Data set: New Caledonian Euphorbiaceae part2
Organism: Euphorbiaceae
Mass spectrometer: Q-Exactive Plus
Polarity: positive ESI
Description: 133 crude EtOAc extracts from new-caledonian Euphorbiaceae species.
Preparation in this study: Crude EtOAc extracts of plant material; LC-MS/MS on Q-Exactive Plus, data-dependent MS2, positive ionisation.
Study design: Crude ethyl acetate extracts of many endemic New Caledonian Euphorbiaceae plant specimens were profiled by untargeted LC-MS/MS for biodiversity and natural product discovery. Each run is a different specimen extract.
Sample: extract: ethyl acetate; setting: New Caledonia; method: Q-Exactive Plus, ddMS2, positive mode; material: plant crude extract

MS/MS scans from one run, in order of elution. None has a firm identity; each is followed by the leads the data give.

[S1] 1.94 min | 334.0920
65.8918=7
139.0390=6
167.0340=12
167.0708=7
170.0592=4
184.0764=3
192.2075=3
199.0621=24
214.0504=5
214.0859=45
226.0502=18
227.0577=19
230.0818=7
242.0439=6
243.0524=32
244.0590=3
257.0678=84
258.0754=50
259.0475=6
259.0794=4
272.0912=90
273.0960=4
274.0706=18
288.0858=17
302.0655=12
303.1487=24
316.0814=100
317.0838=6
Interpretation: Fragments with one fitting formula: 167.0708 C9H11O3+, 139.0390 C7H7O3+.

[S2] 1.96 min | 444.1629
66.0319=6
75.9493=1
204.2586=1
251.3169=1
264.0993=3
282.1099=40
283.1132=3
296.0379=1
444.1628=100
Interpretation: Unknown.

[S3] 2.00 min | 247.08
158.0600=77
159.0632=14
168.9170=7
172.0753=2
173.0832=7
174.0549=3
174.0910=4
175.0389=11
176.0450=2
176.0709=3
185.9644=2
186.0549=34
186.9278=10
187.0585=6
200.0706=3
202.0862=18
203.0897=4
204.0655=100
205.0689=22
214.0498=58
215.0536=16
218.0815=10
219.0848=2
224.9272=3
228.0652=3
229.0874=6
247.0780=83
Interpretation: Tentative composition C13H12NO4+. What was isolated is the M+1 isotope of that ion.

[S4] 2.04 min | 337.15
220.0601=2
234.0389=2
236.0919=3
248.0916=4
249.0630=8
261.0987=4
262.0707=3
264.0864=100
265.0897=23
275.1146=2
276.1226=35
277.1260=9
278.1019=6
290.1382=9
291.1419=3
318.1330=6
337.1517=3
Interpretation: Likely calcium adduct ion: CaC17H29O2S+.

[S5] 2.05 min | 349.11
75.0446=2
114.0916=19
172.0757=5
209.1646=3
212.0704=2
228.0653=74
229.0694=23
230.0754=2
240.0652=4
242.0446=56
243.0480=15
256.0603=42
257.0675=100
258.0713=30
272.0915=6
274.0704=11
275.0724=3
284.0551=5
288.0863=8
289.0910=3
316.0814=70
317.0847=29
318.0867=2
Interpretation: Tentative composition C17H18NO7+. What was isolated is the M+1 isotope of that ion.

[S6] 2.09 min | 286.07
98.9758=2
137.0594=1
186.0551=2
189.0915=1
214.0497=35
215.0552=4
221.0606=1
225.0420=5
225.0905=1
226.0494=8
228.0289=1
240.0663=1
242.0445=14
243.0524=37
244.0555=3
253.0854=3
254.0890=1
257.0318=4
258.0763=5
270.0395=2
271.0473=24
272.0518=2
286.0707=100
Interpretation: Unknown.

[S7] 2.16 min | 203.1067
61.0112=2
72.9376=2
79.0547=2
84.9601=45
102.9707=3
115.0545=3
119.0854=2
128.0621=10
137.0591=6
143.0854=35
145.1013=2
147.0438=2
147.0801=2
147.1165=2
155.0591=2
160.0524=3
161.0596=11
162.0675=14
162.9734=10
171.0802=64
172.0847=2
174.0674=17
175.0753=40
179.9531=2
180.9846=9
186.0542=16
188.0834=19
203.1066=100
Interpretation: Fragments with one fitting formula: 143.0854 C11H11+.

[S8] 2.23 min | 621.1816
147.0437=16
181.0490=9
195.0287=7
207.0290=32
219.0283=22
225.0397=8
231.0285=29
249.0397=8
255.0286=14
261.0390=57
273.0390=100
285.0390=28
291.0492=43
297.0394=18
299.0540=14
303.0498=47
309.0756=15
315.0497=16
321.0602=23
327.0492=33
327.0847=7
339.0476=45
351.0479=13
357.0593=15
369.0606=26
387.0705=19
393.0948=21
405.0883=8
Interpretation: Unknown.

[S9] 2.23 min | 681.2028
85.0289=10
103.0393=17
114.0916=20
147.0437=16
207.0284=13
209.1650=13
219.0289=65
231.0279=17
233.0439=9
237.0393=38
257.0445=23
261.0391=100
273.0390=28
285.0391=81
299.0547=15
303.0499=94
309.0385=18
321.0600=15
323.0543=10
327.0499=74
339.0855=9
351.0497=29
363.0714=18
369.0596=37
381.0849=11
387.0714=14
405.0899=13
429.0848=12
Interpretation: Fragments with one fitting formula: 114.0916 C6H12NO+, 103.0393 C4H7O3+, 85.0289 C4H5O2+.

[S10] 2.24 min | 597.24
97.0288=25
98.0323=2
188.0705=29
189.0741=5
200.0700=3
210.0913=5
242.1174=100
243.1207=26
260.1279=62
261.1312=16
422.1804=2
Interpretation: Tentative composition C28H38NO13+. What was isolated is the M+1 isotope of that ion.

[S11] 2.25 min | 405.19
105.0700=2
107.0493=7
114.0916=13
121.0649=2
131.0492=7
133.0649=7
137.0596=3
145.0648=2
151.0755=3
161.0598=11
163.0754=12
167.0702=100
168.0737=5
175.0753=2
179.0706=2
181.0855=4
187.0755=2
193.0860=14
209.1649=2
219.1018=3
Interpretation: Fragments with one fitting formula: 114.0916 C6H12NO+, 107.0493 C7H7O+.

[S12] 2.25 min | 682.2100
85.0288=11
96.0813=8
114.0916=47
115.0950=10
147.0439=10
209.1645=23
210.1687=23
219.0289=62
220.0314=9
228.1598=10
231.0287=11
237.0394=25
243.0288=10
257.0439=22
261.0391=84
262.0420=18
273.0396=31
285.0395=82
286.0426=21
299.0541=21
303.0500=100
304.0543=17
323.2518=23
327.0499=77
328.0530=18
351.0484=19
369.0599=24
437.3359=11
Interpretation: Fragments with one fitting formula: 114.0916 C6H12NO+, 96.0813 C6H10N+, 85.0288 C4H5O2+.

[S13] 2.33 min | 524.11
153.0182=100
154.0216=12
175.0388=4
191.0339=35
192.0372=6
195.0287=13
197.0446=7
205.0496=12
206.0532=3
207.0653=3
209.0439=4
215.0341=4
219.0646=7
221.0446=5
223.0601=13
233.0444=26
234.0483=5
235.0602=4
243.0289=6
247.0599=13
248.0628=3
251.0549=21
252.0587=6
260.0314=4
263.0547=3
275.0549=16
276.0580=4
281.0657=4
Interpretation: Tentative composition C23H23O14+. What was isolated is the M+1 isotope of that ion.

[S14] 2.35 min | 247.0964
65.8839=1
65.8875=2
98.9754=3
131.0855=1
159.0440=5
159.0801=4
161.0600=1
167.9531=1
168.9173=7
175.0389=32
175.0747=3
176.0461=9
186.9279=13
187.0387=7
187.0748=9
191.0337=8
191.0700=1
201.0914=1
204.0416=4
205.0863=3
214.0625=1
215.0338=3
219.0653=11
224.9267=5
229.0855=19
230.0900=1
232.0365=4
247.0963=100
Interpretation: No annotation.

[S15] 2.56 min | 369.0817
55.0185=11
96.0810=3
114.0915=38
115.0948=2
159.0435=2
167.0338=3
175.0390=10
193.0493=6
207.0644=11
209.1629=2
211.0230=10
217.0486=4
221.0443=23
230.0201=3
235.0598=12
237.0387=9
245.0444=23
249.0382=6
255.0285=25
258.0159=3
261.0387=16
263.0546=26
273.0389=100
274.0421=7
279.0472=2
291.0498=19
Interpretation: Fragments with one fitting formula: 114.0915 C6H12NO+, 55.0185 C3H3O+.

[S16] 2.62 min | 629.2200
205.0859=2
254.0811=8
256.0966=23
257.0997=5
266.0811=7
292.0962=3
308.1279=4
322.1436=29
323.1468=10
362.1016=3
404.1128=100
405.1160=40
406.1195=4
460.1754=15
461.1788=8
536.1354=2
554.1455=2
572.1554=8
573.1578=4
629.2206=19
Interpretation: Tentative composition C35H34NO10+. What was isolated is the M+1 isotope of that ion.

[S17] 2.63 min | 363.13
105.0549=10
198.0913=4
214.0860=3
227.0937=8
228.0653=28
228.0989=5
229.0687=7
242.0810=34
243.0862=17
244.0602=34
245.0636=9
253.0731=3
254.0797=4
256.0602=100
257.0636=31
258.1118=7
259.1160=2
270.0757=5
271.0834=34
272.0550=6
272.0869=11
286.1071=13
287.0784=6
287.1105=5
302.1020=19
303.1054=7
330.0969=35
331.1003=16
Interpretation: Fragments with one fitting formula: 105.0549 C4H9O3+.

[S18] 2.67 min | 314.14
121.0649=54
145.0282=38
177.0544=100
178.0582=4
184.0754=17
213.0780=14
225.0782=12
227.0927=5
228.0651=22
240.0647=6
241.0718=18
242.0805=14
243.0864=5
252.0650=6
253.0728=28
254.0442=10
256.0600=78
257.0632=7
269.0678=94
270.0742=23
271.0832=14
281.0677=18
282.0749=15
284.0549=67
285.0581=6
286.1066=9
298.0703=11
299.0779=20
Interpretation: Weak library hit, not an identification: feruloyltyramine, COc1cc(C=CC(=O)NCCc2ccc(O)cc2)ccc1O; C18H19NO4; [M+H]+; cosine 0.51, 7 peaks. Fragments with one fitting formula: 121.0649 C8H9O+.

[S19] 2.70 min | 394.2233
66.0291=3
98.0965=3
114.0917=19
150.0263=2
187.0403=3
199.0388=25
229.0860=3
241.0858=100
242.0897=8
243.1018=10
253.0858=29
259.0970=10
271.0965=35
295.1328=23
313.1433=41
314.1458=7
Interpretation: Fragments with one fitting formula: 114.0917 C6H12NO+.
